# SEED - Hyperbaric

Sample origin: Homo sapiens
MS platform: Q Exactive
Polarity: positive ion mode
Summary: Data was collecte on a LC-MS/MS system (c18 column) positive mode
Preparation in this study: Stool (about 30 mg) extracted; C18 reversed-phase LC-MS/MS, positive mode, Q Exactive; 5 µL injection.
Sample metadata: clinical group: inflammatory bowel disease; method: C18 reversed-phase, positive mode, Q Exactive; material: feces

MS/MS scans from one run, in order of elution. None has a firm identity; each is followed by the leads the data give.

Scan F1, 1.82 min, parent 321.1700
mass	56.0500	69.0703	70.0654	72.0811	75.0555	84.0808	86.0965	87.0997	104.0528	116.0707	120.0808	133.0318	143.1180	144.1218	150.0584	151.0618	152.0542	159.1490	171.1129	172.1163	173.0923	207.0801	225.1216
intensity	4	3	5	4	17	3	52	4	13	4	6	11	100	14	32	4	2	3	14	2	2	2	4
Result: By mass alone: 171.1129 C8H15N2O2+, 143.1180 C7H15N2O+, 120.0808 C8H10N+, 86.0965 C5H12N+, 75.0555 C2H7N2O+, 70.0654 C4H8N+. No formula scored well. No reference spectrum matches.

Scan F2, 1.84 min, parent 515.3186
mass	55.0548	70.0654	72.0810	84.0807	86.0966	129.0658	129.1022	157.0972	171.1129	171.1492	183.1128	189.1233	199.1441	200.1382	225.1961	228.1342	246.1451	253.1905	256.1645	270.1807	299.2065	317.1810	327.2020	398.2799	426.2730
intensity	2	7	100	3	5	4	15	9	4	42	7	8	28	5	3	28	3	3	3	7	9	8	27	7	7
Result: C23H43N6O7+; most likely C23H42N6O7 as [M+H]+. No structure assigned. (p = 0.82).
Annotated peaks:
  70.0654: C4H8N+
  72.0810: C4H10N+
  86.0966: C5H12N+
  129.0658: C5H9N2O2+
  129.1022: C6H13N2O+
  157.0972: C7H13N2O2+
  171.1492: C9H19N2O+
  183.1128: C9H15N2O2+
  189.1233: C8H17N2O3+
  199.1441: C10H19N2O2+
  228.1342: C10H18N3O3+
  270.1807: C13H24N3O3+
  317.1810: C13H25N4O5+ (loss of C10H18N2O2)
  327.2020: C15H27N4O4+ (loss of C8H16N2O3)
Candidates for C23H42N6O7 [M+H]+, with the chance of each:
  CC(NC(=O)C(NC(=O)C(C)NC(=O)CNC(=O)C(NC(=O)C(N)C(C)C)C(C)C)C(C)C)C(=O)O (in silico): 0.13
  something else: 0.87

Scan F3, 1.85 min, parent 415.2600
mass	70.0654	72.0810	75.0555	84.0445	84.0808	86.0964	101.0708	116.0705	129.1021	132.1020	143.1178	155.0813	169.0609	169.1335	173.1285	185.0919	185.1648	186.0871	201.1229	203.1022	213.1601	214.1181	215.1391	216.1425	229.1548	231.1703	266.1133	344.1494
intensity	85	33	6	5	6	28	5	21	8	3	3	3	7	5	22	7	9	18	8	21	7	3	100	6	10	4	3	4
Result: By mass alone: 173.1285 C8H17N2O2+, 169.0609 C7H9N2O3+, 129.1021 C6H13N2O+, 116.0705 C5H10NO2+, 101.0708 C4H9N2O+, 86.0964 C5H12N+, 84.0808 C5H10N+, 75.0555 C2H7N2O+, 72.0810 C4H10N+, 70.0654 C4H8N+. Ranked ion formulas (unconfirmed): C24H35N2O4+, score 0.14. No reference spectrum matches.

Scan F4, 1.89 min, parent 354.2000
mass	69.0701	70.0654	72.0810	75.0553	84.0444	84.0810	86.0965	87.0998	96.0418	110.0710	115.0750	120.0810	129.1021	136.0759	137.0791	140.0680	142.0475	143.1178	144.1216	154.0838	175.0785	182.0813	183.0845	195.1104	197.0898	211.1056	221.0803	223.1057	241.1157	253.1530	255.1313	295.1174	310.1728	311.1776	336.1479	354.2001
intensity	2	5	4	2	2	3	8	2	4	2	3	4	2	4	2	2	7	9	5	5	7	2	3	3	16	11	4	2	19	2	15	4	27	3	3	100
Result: [M+Na]+ of C15H29N3O5; a weak lead is Val-Thr-Ile, CCC(C)C(NC(=O)C(NC(=O)C(N)C(C)C)C(C)O)C(=O)O or something close to it. Another ion of the same compound would help confirm this. (p = 0.50).
Annotated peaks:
  69.0701: C5H9+
  70.0654: C4H8N+
  72.0810: C4H10N+
  75.0553: C2H7N2O+
  84.0444: C4H6NO+
  84.0810: C5H10N+
  86.0965: C5H12N+
  96.0418: C3H7NNaO+
  110.0710: C5H8N3+
  115.0750: C6H11O2+
  120.0810: C8H10N+
  129.1021: C6H13N2O+
  136.0759: C8H10NO+
  140.0680: C5H11NNaO2+
  142.0475: C4H9NNaO3+
  143.1178: C7H15N2O+
  154.0838: C6H13NNaO2+
  182.0813: C9H12NO3+ (loss of C6H17N2NaO2)
  195.1104: C8H16N2NaO2+ (loss of C7H13NO3)
  197.0898: C7H14N2NaO3+ (loss of C8H15NO2)
  211.1056: C8H16N2NaO3+ (loss of C7H13NO2)
  223.1057: C9H16N2NaO3+ (loss of C6H13NO2)
  241.1157: C9H18N2NaO4+ (loss of C6H11NO)
  253.1530: C11H22N2NaO3+ (loss of C4H7NO2)
  255.1313: C10H20N2NaO4+ (loss of C5H9NO)
  310.1728: C13H25N3NaO4+ (loss of C2H4O)
  354.2001: C15H29N3NaO5+ (precursor)

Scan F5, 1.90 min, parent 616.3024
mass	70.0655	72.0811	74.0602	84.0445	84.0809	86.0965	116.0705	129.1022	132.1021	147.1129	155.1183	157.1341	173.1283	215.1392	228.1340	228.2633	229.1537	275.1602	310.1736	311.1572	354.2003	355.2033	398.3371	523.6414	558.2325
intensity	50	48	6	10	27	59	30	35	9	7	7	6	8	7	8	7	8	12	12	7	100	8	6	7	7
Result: By mass alone: 173.1283 C8H17N2O2+, 157.1341 C8H17N2O+, 155.1183 C8H15N2O+, 147.1129 C6H15N2O2+, 132.1021 C6H14NO2+, 129.1022 C6H13N2O+, 116.0705 C5H10NO2+, 86.0965 C5H12N+, 84.0809 C5H10N+, 84.0445 C4H6NO+, 74.0602 C3H8NO+, 72.0811 C4H10N+, 70.0655 C4H8N+. Ranked ion formulas (unconfirmed): C23H46N5O14+, score 0.18. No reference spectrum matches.

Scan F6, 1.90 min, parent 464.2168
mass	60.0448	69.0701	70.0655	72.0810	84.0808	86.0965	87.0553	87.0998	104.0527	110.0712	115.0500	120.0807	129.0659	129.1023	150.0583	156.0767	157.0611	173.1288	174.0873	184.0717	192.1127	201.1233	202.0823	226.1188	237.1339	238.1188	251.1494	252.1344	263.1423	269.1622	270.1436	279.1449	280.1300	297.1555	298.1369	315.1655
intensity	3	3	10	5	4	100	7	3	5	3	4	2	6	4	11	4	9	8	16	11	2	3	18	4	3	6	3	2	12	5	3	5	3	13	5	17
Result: C18H34N5O7S+; most likely C18H33N5O7S as [M+H]+. No structure assigned. Likely class: Polypeptides. (p = 0.85).
Annotated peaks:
  70.0655: C4H8N+
  72.0810: C4H10N+
  86.0965: C5H12N+
  87.0553: C3H7N2O+
  104.0527: C4H10NS+
  129.0659: C5H9N2O2+
  150.0583: C5H12NO2S+
  156.0767: C6H10N3O2+
  157.0611: C6H9N2O3+
  173.1288: C8H17N2O2+
  174.0873: C6H12N3O3+
  184.0717: C7H10N3O3+
  202.0823: C7H12N3O4+
  238.1188: C11H16N3O3+
  263.1423: C11H23N2O3S+
  297.1555: C13H21N4O4+ (loss of C5H13NO3S)
  315.1655: C13H23N4O5+ (loss of C5H11NO2S)
Candidates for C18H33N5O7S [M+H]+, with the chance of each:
  CCC(C)C(NC(=O)C(CO)NC(=O)C(N)CC(N)=O)C(=O)NC(CCSC)C(=O)O (in silico): 0.10
  CSCCC(NC(=O)C(CC(C)C)NC(=O)C(CO)NC(=O)C(N)CC(N)=O)C(=O)O (in silico): 0.06
  something else: 0.84

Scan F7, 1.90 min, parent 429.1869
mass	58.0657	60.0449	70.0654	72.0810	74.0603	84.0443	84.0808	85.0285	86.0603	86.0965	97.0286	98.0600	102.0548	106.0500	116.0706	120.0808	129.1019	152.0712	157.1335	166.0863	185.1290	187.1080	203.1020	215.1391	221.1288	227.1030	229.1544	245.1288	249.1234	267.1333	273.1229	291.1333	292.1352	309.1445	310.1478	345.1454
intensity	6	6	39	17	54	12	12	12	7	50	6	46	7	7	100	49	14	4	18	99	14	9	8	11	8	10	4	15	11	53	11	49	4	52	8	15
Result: Neutral losses: C6H12O6 to 249.1234. By mass alone: 157.1335 C8H17N2O+, 129.1019 C6H13N2O+, 120.0808 C8H10N+, 116.0706 C5H10NO2+, 106.0500 C3H8NO3+, 102.0548 C4H8NO2+, 98.0600 C5H8NO+, 97.0286 C5H5O2+, 86.0965 C5H12N+, 86.0603 C4H8NO+, 85.0285 C4H5O2+, 84.0808 C5H10N+, 84.0443 C4H6NO+, 74.0603 C3H8NO+, 72.0810 C4H10N+, 70.0654 C4H8N+, 60.0449 C2H6NO+, 58.0657 C3H8N+. Ranked ion formulas (unconfirmed): C19H29N2O9+, score 0.35. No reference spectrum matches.

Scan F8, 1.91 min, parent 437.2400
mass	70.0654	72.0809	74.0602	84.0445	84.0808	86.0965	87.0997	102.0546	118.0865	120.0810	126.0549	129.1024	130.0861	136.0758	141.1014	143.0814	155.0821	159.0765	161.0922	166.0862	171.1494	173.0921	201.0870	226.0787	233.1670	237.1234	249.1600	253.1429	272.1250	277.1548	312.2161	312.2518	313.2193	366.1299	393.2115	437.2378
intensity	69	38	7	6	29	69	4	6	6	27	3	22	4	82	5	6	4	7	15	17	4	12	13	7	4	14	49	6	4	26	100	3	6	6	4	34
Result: By mass alone: 173.0921 C7H13N2O3+, 161.0922 C6H13N2O3+, 159.0765 C6H11N2O3+, 143.0814 C6H11N2O2+, 136.0758 C8H10NO+, 129.1024 C6H13N2O+, 120.0810 C8H10N+, 118.0865 C5H12NO2+, 102.0546 C4H8NO2+, 86.0965 C5H12N+, 84.0808 C5H10N+, 84.0445 C4H6NO+, 74.0602 C3H8NO+, 72.0809 C4H10N+, 70.0654 C4H8N+. No formula scored well. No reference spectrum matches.

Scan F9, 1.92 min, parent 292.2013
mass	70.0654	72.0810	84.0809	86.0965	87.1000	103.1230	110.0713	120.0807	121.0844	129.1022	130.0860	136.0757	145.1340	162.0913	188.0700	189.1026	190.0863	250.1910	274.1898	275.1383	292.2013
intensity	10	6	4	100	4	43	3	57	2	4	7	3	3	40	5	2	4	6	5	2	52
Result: C16H26N3O2+; most likely C16H25N3O2 as [M+H]+. No structure assigned. Likely class: Carboxylic acids and derivatives. (p = 0.87).
Annotated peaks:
  70.0654: C4H8N+
  72.0810: C4H10N+
  86.0965: C5H12N+
  103.1230: C5H15N2+ (loss of C11H11NO2)
  120.0807: C8H10N+ (loss of C8H16N2O2)
  130.0860: C6H12NO2+ (loss of C10H14N2)
  162.0913: C10H12NO+ (loss of C6H14N2O)
  190.0863: C11H12NO2+ (loss of C5H14N2)
  250.1910: C14H24N3O+ (loss of C2H2O)
  292.2013: C16H26N3O2+ (precursor)
Candidates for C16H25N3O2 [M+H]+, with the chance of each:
  CC(=O)NC(Cc1ccccc1)C(=O)NCCCCCN (in silico): 0.22
  something else: 0.78

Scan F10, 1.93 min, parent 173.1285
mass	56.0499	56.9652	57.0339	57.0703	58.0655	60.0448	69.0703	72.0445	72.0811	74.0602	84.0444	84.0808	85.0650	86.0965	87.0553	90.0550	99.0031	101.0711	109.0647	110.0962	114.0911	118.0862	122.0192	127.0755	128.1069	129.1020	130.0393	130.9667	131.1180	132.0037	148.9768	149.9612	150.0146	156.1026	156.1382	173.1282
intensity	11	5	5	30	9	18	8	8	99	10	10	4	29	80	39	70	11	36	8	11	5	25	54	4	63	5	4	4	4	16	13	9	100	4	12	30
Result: C8H17N2O2+; most likely C8H16N2O2 as [M+H]+. No structure assigned. (p = 0.76).
Annotated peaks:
  56.0499: C3H6N+ (loss of C5H11NO2)
  57.0339: C3H5O+ (loss of C5H12N2O)
  57.0703: C4H9+ (loss of C4H8N2O2)
  58.0655: C3H8N+ (loss of C5H9NO2)
  60.0448: C2H6NO+ (loss of C6H11NO)
  69.0703: C5H9+ (loss of C3H8N2O2)
  72.0445: C3H6NO+ (loss of C5H11NO)
  72.0811: C4H10N+ (loss of C4H7NO2)
  74.0602: C3H8NO+ (loss of C5H9NO)
  84.0444: C4H6NO+ (loss of C4H11NO)
  85.0650: C5H9O+ (loss of C3H8N2O)
  86.0965: C5H12N+ (loss of C3H5NO2)
  87.0553: C3H7N2O+ (loss of C5H10O)
  90.0550: C3H8NO2+ (loss of C5H9N)
  101.0711: C4H9N2O+ (loss of C4H8O)
  109.0647: C7H9O+ (loss of CH8N2O)
  110.0962: C7H12N+ (loss of CH5NO2)
  114.0911: C6H12NO+ (loss of C2H5NO)
  118.0862: C5H12NO2+ (loss of C3H5N)
  128.1069: C7H14NO+ (loss of CH3NO)
  129.1020: C6H13N2O+ (loss of C2H4O)
  173.1282: C8H17N2O2+ (precursor)

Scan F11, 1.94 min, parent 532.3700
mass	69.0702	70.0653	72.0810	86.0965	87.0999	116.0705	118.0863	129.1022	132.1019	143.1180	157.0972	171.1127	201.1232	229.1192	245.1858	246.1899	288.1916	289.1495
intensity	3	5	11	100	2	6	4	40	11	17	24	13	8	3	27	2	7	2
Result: By mass alone: 171.1127 C8H15N2O2+, 157.0972 C7H13N2O2+, 143.1180 C7H15N2O+, 132.1019 C6H14NO2+, 129.1022 C6H13N2O+, 116.0705 C5H10NO2+, 86.0965 C5H12N+, 72.0810 C4H10N+. No formula scored well. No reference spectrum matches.

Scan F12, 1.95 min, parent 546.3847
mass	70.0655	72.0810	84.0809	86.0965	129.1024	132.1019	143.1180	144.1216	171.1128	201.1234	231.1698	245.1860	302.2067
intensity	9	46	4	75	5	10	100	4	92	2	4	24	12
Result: By mass alone: 171.1128 C8H15N2O2+, 143.1180 C7H15N2O+, 132.1019 C6H14NO2+, 129.1024 C6H13N2O+, 86.0965 C5H12N+, 72.0810 C4H10N+, 70.0655 C4H8N+. No formula scored well. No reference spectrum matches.

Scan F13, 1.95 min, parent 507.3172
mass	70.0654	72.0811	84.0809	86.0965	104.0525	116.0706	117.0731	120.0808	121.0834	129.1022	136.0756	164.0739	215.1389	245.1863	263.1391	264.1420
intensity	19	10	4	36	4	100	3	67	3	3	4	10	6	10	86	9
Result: By mass alone: 120.0808 C8H10N+, 116.0706 C5H10NO2+, 86.0965 C5H12N+, 72.0811 C4H10N+, 70.0654 C4H8N+. Ranked ion formulas (unconfirmed): C26H43N4O6+, score 0.16. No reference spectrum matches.

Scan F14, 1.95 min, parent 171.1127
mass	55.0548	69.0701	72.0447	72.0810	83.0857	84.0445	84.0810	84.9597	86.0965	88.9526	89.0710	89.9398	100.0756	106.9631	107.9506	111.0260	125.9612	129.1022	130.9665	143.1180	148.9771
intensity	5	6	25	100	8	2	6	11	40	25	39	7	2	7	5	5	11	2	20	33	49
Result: C8H15N2O2+; most likely C8H14N2O2 as [M+H]+. No structure assigned. (p = 0.71).
Annotated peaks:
  55.0548: C4H7+ (loss of C4H8N2O2)
  69.0701: C5H9+ (loss of C3H6N2O2)
  72.0447: C3H6NO+ (loss of C5H9NO)
  72.0810: C4H10N+ (loss of C4H5NO2)
  83.0857: C6H11+ (loss of C2H4N2O2)
  84.0810: C5H10N+ (loss of C3H5NO2)
  86.0965: C5H12N+ (loss of C3H3NO2)
  89.0710: C3H9N2O+ (loss of C5H6O)
  143.1180: C7H15N2O+ (loss of CO)
Candidates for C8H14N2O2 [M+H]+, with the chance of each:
  2-methyl-5-propan-2-yl-2,5-dihydropyrazine-3,6-diol, CC1N=C(O)C(C(C)C)N=C1O: 0.06
  3-(2-methylpropyl)piperazine-2,5-dione, CC(C)CC1NC(=O)CNC1=O: 0.04
  something else: 0.90

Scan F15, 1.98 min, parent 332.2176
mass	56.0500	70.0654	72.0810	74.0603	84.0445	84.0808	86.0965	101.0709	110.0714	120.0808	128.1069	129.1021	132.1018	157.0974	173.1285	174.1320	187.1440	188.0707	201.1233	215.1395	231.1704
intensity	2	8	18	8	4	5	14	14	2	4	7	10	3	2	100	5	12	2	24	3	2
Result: C15H30N3O5+; most likely C15H29N3O5 as [M+H]+. No structure assigned. (p = 0.98).
Annotated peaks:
  70.0654: C4H8N+
  72.0810: C4H10N+
  74.0603: C3H8NO+
  84.0808: C5H10N+
  86.0965: C5H12N+
  101.0709: C4H9N2O+
  128.1069: C7H14NO+
  129.1021: C6H13N2O+
  173.1285: C8H17N2O2+ (loss of C7H13NO3)
  187.1440: C9H19N2O2+ (loss of C6H11NO3)
  201.1233: C9H17N2O3+ (loss of C6H13NO2)
Candidates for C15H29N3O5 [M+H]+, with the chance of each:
  Thr-Val-Leu, CC(C)CC(NC(=O)C(NC(=O)C(N)C(C)O)C(C)C)C(=O)O: 0.20
  Thr-Val-Ile, CCC(C)C(NC(=O)C(NC(=O)C(N)C(C)O)C(C)C)C(=O)O: 0.14
  something else: 0.66
